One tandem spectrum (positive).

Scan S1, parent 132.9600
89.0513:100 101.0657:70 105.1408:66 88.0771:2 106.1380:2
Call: Likely inorganic or metal-containing ion. This scan alone may not settle the call. Observed at 673 s.

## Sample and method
Species: Homo sapiens
Mass spectrometer: LTQ Orbitrap Velos (Thermo Scientific)
Preparation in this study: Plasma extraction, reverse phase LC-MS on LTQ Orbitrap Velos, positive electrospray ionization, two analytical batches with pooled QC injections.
Material: maternal plasma
Data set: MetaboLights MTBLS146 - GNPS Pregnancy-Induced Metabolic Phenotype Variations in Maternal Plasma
Tags: Homo sapiens
